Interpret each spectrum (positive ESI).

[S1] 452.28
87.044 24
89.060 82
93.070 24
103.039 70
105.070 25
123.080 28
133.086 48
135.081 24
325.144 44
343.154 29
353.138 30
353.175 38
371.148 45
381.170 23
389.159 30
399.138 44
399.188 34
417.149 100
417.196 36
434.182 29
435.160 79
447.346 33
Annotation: Fragments with one fitting formula: 135.081 C9H11O+, 133.086 C6H13O3+, 123.080 C8H11O+, 105.070 C8H9+, 103.039 C4H7O3+, 93.070 C7H9+, 89.060 C4H9O2+, 87.044 C4H7O2+. Formula: undetermined. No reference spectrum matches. Observed at 324 s.

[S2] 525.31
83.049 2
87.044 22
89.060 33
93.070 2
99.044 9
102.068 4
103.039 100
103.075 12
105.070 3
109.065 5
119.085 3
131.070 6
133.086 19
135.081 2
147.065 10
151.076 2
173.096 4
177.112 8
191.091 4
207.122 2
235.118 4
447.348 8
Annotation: Fragments with one fitting formula: 147.065 C6H11O4+, 133.086 C6H13O3+, 131.070 C6H11O3+, 103.075 C5H11O2+, 103.039 C4H7O3+, 99.044 C5H7O2+, 89.060 C4H9O2+, 87.044 C4H7O2+. Formula: undetermined. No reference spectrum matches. Observed at 345 s.

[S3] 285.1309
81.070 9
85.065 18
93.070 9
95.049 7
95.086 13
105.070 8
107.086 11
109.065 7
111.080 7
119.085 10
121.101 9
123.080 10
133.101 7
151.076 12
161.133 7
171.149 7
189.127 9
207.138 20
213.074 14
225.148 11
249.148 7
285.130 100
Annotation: Fragments with one fitting formula: 161.133 C12H17+, 133.101 C10H13+, 123.080 C8H11O+, 121.101 C9H13+, 119.085 C9H11+, 111.080 C7H11O+, 109.065 C7H9O+, 107.086 C8H11+, 105.070 C8H9+, 95.086 C7H11+, 95.049 C6H7O+, 93.070 C7H9+, 85.065 C5H9O+, 81.070 C6H9+. Formula: undetermined. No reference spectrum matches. Observed at 400 s.

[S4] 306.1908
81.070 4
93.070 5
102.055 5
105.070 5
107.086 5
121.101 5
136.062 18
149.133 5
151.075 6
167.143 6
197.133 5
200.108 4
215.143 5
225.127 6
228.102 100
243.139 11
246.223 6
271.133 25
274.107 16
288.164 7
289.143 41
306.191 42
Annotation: Fragments with one fitting formula: 136.062 C5H6N5+, 93.070 C7H9+. Formula: undetermined. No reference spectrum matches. Observed at 410 s.

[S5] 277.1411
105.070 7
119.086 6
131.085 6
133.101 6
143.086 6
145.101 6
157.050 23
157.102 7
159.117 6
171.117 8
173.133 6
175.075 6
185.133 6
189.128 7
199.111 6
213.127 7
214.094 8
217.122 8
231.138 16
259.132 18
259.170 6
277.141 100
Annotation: Fragments with one fitting formula: 157.050 C7H9O4+, 133.101 C10H13+, 119.086 C9H11+, 105.070 C8H9+. Formula: undetermined. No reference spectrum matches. Observed at 420 s.

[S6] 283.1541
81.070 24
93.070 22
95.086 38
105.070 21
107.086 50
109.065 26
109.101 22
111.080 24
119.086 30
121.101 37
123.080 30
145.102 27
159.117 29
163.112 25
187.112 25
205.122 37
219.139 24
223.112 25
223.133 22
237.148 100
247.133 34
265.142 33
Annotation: Fragments with one fitting formula: 163.112 C11H15O+, 159.117 C12H15+, 145.102 C11H13+, 123.080 C8H11O+, 121.101 C9H13+, 119.086 C9H11+, 111.080 C7H11O+, 109.101 C8H13+, 109.065 C7H9O+, 107.086 C8H11+, 105.070 C8H9+, 95.086 C7H11+, 93.070 C7H9+, 81.070 C6H9+. Formula: undetermined. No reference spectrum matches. Observed at 436 s.

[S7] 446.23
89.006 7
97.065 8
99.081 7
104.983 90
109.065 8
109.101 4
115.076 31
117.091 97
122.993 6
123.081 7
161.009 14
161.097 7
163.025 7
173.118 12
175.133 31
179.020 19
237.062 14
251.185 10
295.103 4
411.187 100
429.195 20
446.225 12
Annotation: Fragments with one fitting formula: 173.118 C9H17O3+, 123.081 C8H11O+, 117.091 C6H13O2+, 115.076 C6H11O2+, 109.065 C7H9O+, 99.081 C6H11O+, 97.065 C6H9O+. Formula: undetermined. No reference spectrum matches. Observed at 438 s.

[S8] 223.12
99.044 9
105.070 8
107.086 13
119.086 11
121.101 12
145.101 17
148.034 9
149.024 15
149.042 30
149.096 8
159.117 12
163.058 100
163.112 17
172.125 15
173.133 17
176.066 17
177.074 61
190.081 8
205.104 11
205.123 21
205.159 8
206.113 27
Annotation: Fragments with one fitting formula: 163.112 C11H15O+, 159.117 C12H15+, 149.096 C10H13O+, 145.101 C11H13+, 121.101 C9H13+, 119.086 C9H11+, 107.086 C8H11+, 105.070 C8H9+. Formula: undetermined. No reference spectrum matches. Observed at 480 s.

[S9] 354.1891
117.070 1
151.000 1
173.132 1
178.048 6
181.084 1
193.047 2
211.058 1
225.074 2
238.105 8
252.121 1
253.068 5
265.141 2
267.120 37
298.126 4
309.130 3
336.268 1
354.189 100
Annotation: Formula: undetermined. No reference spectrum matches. Observed at 540 s.

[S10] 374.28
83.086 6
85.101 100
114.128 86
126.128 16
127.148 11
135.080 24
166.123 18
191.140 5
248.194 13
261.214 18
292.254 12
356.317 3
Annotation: Fragments with one fitting formula: 166.123 C10H16NO+, 135.080 C9H11O+, 127.148 C9H19+, 126.128 C8H16N+, 114.128 C7H16N+, 85.101 C6H13+, 83.086 C6H11+. Formula: undetermined. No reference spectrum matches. Observed at 599 s.

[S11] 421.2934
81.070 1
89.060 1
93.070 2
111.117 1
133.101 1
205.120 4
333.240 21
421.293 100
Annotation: Fragments with one fitting formula: 133.101 C10H13+, 111.117 C8H15+, 93.070 C7H9+. Formula: undetermined. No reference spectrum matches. Observed at 662 s.

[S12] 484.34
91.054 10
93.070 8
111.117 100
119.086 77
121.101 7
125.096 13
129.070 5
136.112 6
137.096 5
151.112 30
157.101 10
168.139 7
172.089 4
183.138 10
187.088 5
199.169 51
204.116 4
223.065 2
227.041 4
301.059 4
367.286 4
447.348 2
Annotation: Fragments with one fitting formula: 168.139 C10H18NO+, 157.101 C12H13+, 151.112 C10H15O+, 137.096 C9H13O+, 136.112 C9H14N+, 129.070 C10H9+, 125.096 C8H13O+, 121.101 C9H13+, 119.086 C9H11+, 111.117 C8H15+, 93.070 C7H9+, 91.054 C7H7+. Formula: undetermined. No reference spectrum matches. Observed at 674 s.

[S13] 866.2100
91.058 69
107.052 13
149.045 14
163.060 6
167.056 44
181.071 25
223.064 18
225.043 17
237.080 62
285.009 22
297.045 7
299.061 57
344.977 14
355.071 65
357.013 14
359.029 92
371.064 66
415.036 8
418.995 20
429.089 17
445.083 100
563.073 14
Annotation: Reads as siloxane background ion. Confidence 0.95. Observed at 712 s.

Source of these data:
Source given for the study: environmental samples
Instrument: Q Exactive
Study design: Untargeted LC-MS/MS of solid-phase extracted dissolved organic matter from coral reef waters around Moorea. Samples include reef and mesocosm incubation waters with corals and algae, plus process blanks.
Setting: coral reef, Moorea
Extract: solid-phase extraction (PPL)
Material: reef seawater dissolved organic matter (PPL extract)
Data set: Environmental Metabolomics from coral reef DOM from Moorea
